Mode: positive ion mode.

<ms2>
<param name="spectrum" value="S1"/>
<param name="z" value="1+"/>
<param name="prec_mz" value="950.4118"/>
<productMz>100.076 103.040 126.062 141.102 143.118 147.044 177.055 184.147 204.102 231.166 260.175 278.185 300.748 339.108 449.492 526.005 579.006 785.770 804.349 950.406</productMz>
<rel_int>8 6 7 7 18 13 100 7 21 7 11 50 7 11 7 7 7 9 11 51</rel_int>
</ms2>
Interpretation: Fragments with one fitting formula: 143.118 C7H15N2O+, 100.076 C5H10NO+. tR 4.1 min.

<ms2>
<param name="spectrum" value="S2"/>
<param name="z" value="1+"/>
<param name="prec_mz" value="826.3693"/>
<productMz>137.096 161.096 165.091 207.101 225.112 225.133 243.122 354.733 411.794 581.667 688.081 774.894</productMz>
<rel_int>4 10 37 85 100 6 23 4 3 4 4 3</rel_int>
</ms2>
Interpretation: Likely formula C18H28O10 ([2M+NH4]+, ion C36H60NO20+). Another ion of the same compound would help confirm this. tR 4.4 min.

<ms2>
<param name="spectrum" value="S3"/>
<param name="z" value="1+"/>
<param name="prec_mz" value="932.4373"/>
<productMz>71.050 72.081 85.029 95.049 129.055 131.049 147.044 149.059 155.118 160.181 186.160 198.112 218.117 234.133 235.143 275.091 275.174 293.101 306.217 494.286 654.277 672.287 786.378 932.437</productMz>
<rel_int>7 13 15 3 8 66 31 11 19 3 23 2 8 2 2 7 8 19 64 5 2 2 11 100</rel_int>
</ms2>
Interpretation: Losses from the precursor: C6H10O4 to 786.378. Fragments with one fitting formula: 85.029 C4H5O2+, 72.081 C4H10N+, 71.050 C4H7O+. tR 4.2 min.

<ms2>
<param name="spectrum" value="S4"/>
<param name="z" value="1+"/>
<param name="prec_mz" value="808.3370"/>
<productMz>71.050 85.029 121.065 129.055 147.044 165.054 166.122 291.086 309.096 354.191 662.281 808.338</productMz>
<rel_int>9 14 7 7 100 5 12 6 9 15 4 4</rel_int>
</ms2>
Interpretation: Fragment formulas: 354.191 C18H28NO6+, 147.044 C9H7O2+. Likely formula C39H53NO17 ([M+H]+, ion C39H54NO17+). tR 4.1 min.

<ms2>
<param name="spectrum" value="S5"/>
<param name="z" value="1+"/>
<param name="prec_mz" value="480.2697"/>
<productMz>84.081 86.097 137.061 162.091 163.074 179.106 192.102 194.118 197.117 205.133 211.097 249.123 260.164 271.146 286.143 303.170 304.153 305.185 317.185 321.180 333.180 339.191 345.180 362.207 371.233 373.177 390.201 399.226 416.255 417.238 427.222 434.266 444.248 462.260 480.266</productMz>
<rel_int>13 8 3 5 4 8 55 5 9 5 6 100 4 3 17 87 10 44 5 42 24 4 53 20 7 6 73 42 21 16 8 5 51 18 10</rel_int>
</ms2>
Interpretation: Formula candidates: C24H38N3O7+, score 0.59. If right, neutral C24H37N3O7, [M+H]+. If C24H38N3O7+: assigned ions: 303.170 C17H23N2O3+, 249.123 C13H17N2O3+. Losses from the precursor: H2O to 462.260, 2 H2O to 444.248, CH2O2 + H2O to 416.255. tR 4.3 min.

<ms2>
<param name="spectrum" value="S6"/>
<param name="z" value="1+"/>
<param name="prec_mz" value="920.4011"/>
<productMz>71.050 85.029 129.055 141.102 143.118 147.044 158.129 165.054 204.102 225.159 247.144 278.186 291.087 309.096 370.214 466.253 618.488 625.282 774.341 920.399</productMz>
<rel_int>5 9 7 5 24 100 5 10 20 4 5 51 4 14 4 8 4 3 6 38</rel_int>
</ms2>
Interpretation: Fragments with one fitting formula: 129.055 C6H9O3+, 85.029 C4H5O2+, 71.050 C4H7O+. tR 4.1 min.

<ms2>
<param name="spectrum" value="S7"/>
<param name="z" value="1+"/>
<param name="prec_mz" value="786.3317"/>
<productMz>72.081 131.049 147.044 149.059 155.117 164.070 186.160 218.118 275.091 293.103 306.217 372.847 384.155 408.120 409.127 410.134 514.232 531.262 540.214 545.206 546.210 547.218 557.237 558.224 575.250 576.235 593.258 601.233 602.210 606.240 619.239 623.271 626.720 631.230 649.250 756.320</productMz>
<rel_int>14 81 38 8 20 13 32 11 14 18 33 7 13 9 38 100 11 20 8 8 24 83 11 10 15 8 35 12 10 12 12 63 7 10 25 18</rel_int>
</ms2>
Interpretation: Losses from the precursor: CH2O to 756.320. Fragments with one fitting formula: 72.081 C4H10N+. tR 4.2 min.

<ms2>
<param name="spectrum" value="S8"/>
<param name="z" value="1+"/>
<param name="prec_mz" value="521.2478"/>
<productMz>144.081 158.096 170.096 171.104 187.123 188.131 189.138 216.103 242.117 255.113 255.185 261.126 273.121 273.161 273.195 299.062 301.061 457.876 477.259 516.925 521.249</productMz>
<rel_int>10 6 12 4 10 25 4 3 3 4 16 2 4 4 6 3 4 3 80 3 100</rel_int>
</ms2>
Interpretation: Tentative composition C26H37N2O9+. This scan alone may not settle the call. tR 4.1 min.

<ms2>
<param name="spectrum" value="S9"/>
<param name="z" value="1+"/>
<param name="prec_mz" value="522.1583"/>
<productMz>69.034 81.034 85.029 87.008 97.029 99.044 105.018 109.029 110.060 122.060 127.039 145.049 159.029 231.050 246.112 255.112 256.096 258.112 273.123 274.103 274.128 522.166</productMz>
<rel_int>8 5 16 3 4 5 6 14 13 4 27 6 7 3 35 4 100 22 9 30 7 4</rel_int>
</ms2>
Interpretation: Fragments with one fitting formula: 110.060 C6H8NO+, 109.029 C6H5O2+, 105.018 C3H5O4+, 85.029 C4H5O2+, 81.034 C5H5O+, 69.034 C4H5O+. tR 4.2 min.

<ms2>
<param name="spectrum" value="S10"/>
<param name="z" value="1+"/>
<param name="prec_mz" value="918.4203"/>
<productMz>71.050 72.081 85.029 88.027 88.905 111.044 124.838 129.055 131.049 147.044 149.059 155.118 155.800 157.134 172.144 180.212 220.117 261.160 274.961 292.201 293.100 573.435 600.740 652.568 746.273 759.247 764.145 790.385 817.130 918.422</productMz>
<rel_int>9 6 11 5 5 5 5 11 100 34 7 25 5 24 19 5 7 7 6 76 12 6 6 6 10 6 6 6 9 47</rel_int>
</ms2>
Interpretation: Fragments with one fitting formula: 157.134 C8H17N2O+, 111.044 C6H7O2+, 85.029 C4H5O2+, 72.081 C4H10N+, 71.050 C4H7O+. tR 4.0 min.

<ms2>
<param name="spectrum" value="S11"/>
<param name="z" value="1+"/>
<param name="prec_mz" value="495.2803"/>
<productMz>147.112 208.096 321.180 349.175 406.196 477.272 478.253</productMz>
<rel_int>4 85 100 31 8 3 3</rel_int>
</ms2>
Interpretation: Likely formula C24H38N4O7 ([M+H]+, ion C24H39N4O7+). Likely class: Polypeptides. tR 4.1 min.

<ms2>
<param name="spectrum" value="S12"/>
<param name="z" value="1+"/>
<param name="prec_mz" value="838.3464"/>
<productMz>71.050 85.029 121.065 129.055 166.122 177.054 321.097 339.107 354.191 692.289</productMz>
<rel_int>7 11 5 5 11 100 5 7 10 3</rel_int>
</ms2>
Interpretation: Fragment formulas: 177.054 C10H9O3+, 166.122 C10H16NO+, 85.029 C4H5O2+. Tentative composition C40H56NO18+. tR 4.0 min.

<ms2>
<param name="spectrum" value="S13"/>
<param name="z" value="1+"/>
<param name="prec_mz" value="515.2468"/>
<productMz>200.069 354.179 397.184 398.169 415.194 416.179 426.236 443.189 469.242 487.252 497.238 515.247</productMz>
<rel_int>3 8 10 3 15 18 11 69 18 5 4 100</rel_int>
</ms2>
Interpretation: Tentative composition C25H39O11+. This scan alone may not settle the call. tR 4.3 min.

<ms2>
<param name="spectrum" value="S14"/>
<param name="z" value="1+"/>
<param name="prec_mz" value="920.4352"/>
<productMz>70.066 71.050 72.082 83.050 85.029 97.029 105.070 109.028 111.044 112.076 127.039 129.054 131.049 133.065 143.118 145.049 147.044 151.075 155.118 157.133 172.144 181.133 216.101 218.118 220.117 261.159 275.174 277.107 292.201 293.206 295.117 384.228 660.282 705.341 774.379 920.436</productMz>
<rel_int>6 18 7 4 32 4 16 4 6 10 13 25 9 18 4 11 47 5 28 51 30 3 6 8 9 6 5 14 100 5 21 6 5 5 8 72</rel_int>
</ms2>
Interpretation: Fragments with one fitting formula: 172.144 C8H18N3O+, 112.076 C6H10NO+, 111.044 C6H7O2+, 105.070 C8H9+, 85.029 C4H5O2+, 72.082 C4H10N+, 71.050 C4H7O+, 70.066 C4H8N+. tR 4.1 min.

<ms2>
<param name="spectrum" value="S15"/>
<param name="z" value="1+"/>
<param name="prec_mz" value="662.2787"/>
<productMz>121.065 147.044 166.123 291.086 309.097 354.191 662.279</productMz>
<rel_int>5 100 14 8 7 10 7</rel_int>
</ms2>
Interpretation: Tentative composition C33H44NO13+. Likely class: Cinnamic acids and derivatives. tR 4.1 min.

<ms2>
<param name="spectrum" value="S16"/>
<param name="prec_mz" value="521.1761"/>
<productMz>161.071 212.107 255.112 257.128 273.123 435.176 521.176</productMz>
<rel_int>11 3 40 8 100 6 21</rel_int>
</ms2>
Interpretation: Main product ions: 273.123 C15H17N2O3+, 257.128 C15H17N2O2+, 255.112 C15H15N2O2+, 161.071 C9H9N2O+. Likely formula C24H28N2O11 ([M+H]+, ion C24H29N2O11+). tR 4.2 min.

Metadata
Organism or sample type: Selaginella kraussiana
Instrument: Orbitrap Fusion
Run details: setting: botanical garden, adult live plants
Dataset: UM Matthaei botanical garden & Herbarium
Keywords: Plant peptides
Accession: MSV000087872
